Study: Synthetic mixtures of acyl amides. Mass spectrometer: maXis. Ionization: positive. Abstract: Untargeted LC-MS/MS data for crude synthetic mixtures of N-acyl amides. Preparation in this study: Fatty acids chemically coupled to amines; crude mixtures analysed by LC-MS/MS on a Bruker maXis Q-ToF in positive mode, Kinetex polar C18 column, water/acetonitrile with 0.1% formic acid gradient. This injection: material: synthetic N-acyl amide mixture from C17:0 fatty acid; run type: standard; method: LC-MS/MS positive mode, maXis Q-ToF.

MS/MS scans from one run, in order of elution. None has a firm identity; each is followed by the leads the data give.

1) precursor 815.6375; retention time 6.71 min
strong (>30%): 408.3223
medium (5-30%): 110.0712 [C5H8N3+] 156.0766 [C6H10N3O2+] 409.3259
weak (<5%): 157.0798 362.3177 390.3128 410.3285
Annotation: Ion C46H83N6O6+, likely [2M+H]+ of C23H41N3O3; structure open. Likely class: Carboxylic acids and derivatives. Another ion of the same compound would help confirm this.

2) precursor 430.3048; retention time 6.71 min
strong (>30%): 158.0915 [C6H12N3O2+] 178.0592 427.3646 430.3053 [C23H41N3NaO3+ (precursor)]
medium (5-30%): 110.0724 133.0392 [C7H5N2O+] 160.0489 [C8H9NaO2+•] 175.1203 [C9H16N2Na+] 368.3161 428.3670
Annotation: Ion formula probably C23H41N3NaO3+.

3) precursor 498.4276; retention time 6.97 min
strong (>30%): 100.0756 [C5H10NO+] 229.1551 [C11H21N2O3+] 498.4266 [C28H56N3O4+ (precursor)]
medium (5-30%): 84.0804 [C5H10N+] 130.0856 [C6H12NO2+] 147.1138 228.1708 [C11H22N3O2+] 230.1589 246.1804 [C11H24N3O3+] 435.3944 [C27H51N2O2+ loss of CH5NO2]
Annotation: Ion C28H56N3O4+, likely [M+H]+ of C28H55N3O4; structure open. Likely class: Carboxylic acids and derivatives.

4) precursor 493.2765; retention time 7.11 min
strong (>30%): 122.0266 [C3H8NO2S+] 151.9831 [C3H6NO2S2+] 241.0312 372.2573 [C20H38NO3S+ loss of C3H7NO2S]
medium (5-30%): 120.0109 [C3H6NO2S+] 153.9984 [C3H8NO2S2+] 177.9990 [C5H8NO2S2+] 195.0254 373.2604 374.2709 [C20H40NO3S+ loss of C3H5NO2S]
Annotation: Ion formula C23H45N2O5S2+; adduct and structure open. Likely class: Carboxylic acids and derivatives.

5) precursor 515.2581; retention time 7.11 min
strong (>30%): 263.0139 515.2589 [C23H44N2NaO5S2+ (precursor)]
medium (5-30%): 123.0395 123.0792 [C8H11O+] 151.9825 199.9809 [C5H7NNaO2S2+] 362.2667 363.2672 394.2377 [C20H37NNaO3S+ loss of C3H7NO2S] 470.2381
Annotation: Ion formula C23H44N2NaO5S2+; adduct and structure open. Likely class: Carboxylic acids and derivatives. Another ion of the same compound would help confirm this.

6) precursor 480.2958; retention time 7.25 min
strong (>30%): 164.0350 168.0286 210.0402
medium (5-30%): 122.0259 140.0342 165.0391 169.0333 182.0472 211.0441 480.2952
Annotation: By mass alone: 140.0342 C6H6NO3+.

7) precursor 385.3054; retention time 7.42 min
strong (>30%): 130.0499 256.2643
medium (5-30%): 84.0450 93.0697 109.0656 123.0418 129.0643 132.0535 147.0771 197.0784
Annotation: By mass alone: 130.0499 C5H8NO3+, 93.0697 C7H9+.

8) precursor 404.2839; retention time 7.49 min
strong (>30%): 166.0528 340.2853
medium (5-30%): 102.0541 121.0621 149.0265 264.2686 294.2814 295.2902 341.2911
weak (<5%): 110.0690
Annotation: Ion C21H42NO4S+, likely [M+H]+ of C21H41NO4S; structure open.

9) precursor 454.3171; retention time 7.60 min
strong (>30%): 124.0393 [C6H6NO2+] 166.0500 [C8H8NO3+] 184.0606 [C8H10NO4+]
medium (5-30%): 95.0867 167.0348 185.0650 270.2818
weak (<5%): 137.0558 177.0874
Annotation: Ion formula probably C25H44NO6+.

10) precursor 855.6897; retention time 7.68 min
strong (>30%): 159.0762 [C6H11N2O3+] 411.3224
medium (5-30%): 113.0705 [C5H9N2O+] 160.0791 253.2525 [C17H33O+] 412.3260 428.3490
weak (<5%): 393.3113 413.3289 429.3517
Annotation: Ion C46H91N6O8+, likely [2M+H]+ of C23H45N3O4; structure open. Likely class: Carboxylic acids and derivatives. Another ion of the same compound would help confirm this.

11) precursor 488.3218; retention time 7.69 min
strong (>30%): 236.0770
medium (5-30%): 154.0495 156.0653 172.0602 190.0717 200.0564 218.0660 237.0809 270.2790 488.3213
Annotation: By mass alone: 172.0602 C7H10NO4+, 156.0653 C7H10NO3+, 154.0495 C7H8NO3+.

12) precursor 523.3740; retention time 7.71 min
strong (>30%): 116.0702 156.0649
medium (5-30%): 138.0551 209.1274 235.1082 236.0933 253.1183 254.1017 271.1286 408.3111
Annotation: By mass alone: 156.0649 C7H10NO3+, 138.0551 C7H8NO2+, 116.0702 C5H10NO2+.

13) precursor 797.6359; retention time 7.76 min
strong (>30%): 129.0655 [C5H9N2O2+] 130.0492 [C5H8NO3+] 147.0760 [C5H11N2O3+] 399.3215 [C22H43N2O4+]
medium (5-30%): 101.0699 [C4H9N2O+] 253.2518 [C17H33O+] 270.2798 381.3125 382.2960 400.3241
Annotation: Ion C44H85N4O8+, likely [2M+H]+ of C22H42N2O4; structure open. Another ion of the same compound would help confirm this.

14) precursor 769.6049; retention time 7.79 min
strong (>30%): 133.0610 [C4H9N2O3+] 368.2794 [C21H38NO4+] 385.3080
medium (5-30%): 87.0550 [C3H7N2O+] 88.0380 123.0421 253.2531 270.2770 369.2862 386.3101
Annotation: Ion C42H81N4O8+, likely [2M+H]+ of C21H40N2O4; structure open. Another ion of the same compound would help confirm this.

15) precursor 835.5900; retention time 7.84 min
strong (>30%): 166.0530 [C5H12NO3S+] 354.3003 [C21H40NO3+] 418.2988 [C22H44NO4S+]
medium (5-30%): 167.0566 355.3038 400.2901 419.3028 420.3008
weak (<5%): 149.0261 [C5H9O3S+] 168.0471
Annotation: Ion C44H87N2O8S2+, likely [2M+H]+ of C22H43NO4S; structure open. Likely class: Carboxylic acids and derivatives. Another ion of the same compound would help confirm this.

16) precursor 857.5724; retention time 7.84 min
strong (>30%): 440.2806
medium (5-30%): 376.2834 [C23H38NO3+] 441.2840 442.2829
weak (<5%): 188.0353 377.2873
Annotation: Ion C44H86N2NaO8S2+, likely [2M+Na]+ of C22H43NO4S; structure open. Likely class: Carboxylic acids and derivatives. Another ion of the same compound would help confirm this.

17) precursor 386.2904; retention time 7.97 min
strong (>30%): 88.0391 [C3H6NO2+] 116.0336 [C4H6NO3+] 134.0445 [C4H8NO4+]
medium (5-30%): 95.0852 [C7H11+] 135.0474
weak (<5%): 85.1016 97.1026 109.1019 253.2502 270.2792 [C17H36NO+ loss of C4H4O4]
Annotation: [M+H]+ of C21H39NO5; a weak lead is 2-(hexadecanoylamino)-4-methoxy-4-oxobutanoic acid, CCCCCCCCCCCCCCCC(=O)NC(CC(=O)OC)C(=O)O or something close to it. Likely class: Carboxylic acids and derivatives.

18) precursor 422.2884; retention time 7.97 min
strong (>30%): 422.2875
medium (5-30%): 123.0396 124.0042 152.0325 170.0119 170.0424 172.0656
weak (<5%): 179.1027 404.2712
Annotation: Ion formula probably C22H41NNaO5+.

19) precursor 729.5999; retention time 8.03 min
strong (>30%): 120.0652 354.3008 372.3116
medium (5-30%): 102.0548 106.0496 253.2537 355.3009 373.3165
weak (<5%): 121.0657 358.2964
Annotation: By mass alone: 120.0652 C4H10NO3+, 106.0496 C3H8NO3+, 102.0548 C4H8NO2+.

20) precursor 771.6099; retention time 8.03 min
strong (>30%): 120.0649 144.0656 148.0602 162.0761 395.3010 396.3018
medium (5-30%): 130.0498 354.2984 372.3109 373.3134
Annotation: By mass alone: 148.0602 C5H10NO4+, 144.0656 C6H10NO3+, 130.0498 C5H8NO3+, 120.0649 C4H10NO3+.

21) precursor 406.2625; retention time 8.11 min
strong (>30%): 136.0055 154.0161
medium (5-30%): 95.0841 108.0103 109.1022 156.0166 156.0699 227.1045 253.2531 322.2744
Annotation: Tentative formulas, best first: C20H40NO5S+ (score 0.37, explains 49%).

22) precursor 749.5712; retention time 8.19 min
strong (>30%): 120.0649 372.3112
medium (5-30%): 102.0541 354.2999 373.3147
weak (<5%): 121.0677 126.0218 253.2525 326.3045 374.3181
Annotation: By mass alone: 120.0649 C4H10NO3+, 102.0541 C4H8NO2+.

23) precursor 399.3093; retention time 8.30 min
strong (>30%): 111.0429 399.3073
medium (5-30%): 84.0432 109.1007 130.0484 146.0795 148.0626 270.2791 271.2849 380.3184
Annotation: By mass alone: 109.1007 C8H13+.

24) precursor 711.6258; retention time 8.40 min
strong (>30%): 86.0600 [C4H8NO+] 356.3168 [C24H40N2+•]
medium (5-30%): 104.0704 [C4H10NO2+] 357.3199
weak (<5%): 87.0440 253.2530 [C17H33O+] 358.3229
Annotation: Ion formula probably C42H83N2O6+. Likely class: Carboxylic acids and derivatives.

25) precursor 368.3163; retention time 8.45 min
strong (>30%): 98.0602 [C5H8NO+] 99.0443 [C5H7O2+]
medium (5-30%): 100.0471 100.0761 [C5H10NO+] 115.0866 116.0701 [C5H10NO2+] 123.0817 237.1115
weak (<5%): 123.0404 165.0541
Annotation: Ion C22H42NO3+, likely [M+H]+ of C22H41NO3; structure open.

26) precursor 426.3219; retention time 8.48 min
strong (>30%): 139.0384 [C7H7O3+] 156.0656 [C7H10NO3+] 426.3221 [C24H44NO5+ (precursor)]
medium (5-30%): 110.0593 [C6H8NO+] 111.0446 [C6H7O2+] 124.0384 [C6H6NO2+] 138.0543 [C7H8NO2+] 157.0496 [C7H9O4+] 174.0766 [C7H12NO4+] 352.3218
Annotation: Ion formula probably C24H44NO5+.

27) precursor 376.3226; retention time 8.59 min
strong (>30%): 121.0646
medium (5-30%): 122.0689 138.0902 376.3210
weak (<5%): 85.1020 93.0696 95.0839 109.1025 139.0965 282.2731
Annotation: By mass alone: 121.0646 C8H9O+. Tentative formulas, best first: C24H42NO2+ (score 0.17, explains 41%). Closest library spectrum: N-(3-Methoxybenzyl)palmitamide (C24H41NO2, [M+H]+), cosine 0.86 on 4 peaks; too weak to name it.

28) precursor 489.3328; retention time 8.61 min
strong (>30%): 136.0753 [C8H10NO+] 146.0596 [C9H8NO+] 174.0549 [C10H8NO2+] 192.0656 [C10H10NO3+] 202.0501 [C11H8NO3+] 270.2792 [C17H36NO+] 487.3634
medium (5-30%): 94.0653 [C6H8N+] 120.0443 [C7H6NO+] 220.0610
Annotation: Ion formula probably C28H45N2O5+.

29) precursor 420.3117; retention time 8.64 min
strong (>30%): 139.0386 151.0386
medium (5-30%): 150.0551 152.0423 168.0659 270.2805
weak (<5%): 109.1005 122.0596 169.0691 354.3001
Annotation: Tentative formulas, best first: C25H42NO4+ (score 0.80, explains 58%). If right, neutral C25H41NO4, [M+H]+. Under C25H42NO4+: main product ions: 168.0659 C8H10NO3+, 151.0386 C8H7O3+, 150.0551 C8H8NO2+, 139.0386 C7H7O3+.

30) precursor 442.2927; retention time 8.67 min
strong (>30%): 123.0388 123.0793 [C8H11O+] 137.0555 144.0795 [C10H10N+] 159.0889 181.0848 [C10H13O3+] 188.0748 193.0859 [C11H13O3+] 311.1511 442.2902 [C25H41NNaO4+ (precursor)]
Annotation: Ion formula probably C25H41NNaO4+.
Ranked candidates for C25H41NO4 [M+Na]+: Tyr-C16:0, CCCCCCCCCCCCCCCC(=O)NC(Cc1ccc(O)cc1)C(=O)O: 6% | CCCCCCCCCCCCCCCC(=O)NC(Cc1ccccc1O)C(=O)O (in silico): 6% | none of these: 88%

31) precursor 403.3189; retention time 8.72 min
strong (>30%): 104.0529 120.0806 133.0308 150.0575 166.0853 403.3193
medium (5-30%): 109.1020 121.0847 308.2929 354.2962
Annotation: By mass alone: 120.0806 C8H10N+. Commonly read as 120.0806 (phenylalanine immonium), though other structures fit.

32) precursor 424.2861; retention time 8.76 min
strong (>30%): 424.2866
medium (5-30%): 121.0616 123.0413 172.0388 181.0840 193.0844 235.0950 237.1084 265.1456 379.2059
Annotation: Ion formula C22H43NNaO3S+; adduct and structure open. Another ion of the same compound would help confirm this.

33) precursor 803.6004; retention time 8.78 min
strong (>30%): 150.0581 [C5H12NO2S+]
medium (5-30%): 104.0524 [C4H10NS+] 133.0313 [C5H9O2S+] 151.0605 354.3003 [C21H40NO3+] 402.3038 [C22H44NO3S+] 403.3070
weak (<5%): 152.0541 355.3040 384.2929
Annotation: Ion C44H87N2O6S2+, likely [2M+H]+ of C22H43NO3S; structure open. Likely class: Carboxylic acids and derivatives. Another ion of the same compound would help confirm this.

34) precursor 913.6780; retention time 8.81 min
strong (>30%): 159.0914 [C10H11N2+] 188.0704 [C11H10NO2+] 205.0971 [C11H13N2O2+] 457.3431 [C28H45N2O3+]
medium (5-30%): 189.0738 206.0999 411.3372 [C27H43N2O+] 458.3463
weak (<5%): 130.0649 [C9H8N+] 439.3323 [C28H43N2O2+]
Annotation: Ion C56H89N4O6+, likely [2M+H]+ of C28H44N2O3; structure open. Another ion of the same compound would help confirm this.
